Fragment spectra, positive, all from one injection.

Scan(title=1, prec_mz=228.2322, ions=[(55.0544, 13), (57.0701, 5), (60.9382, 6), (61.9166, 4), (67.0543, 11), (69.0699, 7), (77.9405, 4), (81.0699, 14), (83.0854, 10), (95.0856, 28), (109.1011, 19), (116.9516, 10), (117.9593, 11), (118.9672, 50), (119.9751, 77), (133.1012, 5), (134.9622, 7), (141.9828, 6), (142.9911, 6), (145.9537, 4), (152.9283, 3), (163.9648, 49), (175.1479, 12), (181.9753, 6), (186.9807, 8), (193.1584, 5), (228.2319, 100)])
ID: Reads as inorganic or metal-containing ion. Confidence 0.80. tR 6.0 min.

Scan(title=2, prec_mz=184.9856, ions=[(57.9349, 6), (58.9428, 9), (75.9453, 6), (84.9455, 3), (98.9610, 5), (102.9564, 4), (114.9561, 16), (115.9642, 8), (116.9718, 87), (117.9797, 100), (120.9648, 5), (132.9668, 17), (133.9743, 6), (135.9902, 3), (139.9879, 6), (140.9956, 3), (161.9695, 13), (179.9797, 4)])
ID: Reads as inorganic or metal-containing ion. Confidence 0.80. tR 6.0 min.

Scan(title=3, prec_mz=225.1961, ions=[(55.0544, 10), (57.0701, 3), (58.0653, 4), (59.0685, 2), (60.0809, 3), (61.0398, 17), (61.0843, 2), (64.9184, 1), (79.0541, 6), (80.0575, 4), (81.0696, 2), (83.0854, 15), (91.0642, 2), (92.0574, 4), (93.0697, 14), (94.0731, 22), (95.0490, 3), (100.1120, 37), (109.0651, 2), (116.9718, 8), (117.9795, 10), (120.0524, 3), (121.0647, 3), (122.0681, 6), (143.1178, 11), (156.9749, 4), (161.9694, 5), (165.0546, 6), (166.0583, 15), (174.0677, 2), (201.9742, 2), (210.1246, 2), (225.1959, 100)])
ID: Likely Dicyclohexylurea, O=C(NC1CCCCC1)NC1CCCCC1 (C13H24N2O, [M+H]+). Confidence 0.77. tR 6.0 min.
Assigned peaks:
- m/z 55.0544 C4H7+
- m/z 57.0701 C4H9+
- m/z 58.0653 C3H8N+
- m/z 60.0809 C3H10N+
- m/z 79.0541 C6H7+
- m/z 81.0696 C6H9+
- m/z 83.0854 C6H11+ (*C1CCCCC1)
- m/z 93.0697 C7H9+
- m/z 95.0490 C6H7O+
- m/z 100.1120 C6H14N+ (*NC1CCCCC1)
- m/z 109.0651 C7H9O+
- m/z 121.0647 C8H9O+
- m/z 143.1178 C7H15N2O+ (*NC(=O)NC1CCCCC1)
- m/z 225.1959 C13H25N2O+ precursor
Ranked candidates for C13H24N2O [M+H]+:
- Dicyclohexylurea, O=C(NC1CCCCC1)NC1CCCCC1 (77%)
- other (23%)

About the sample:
Mass spectrometer: Q Exactive
This injection: run type: blank
Title: BAAT knockout mouse metabolome
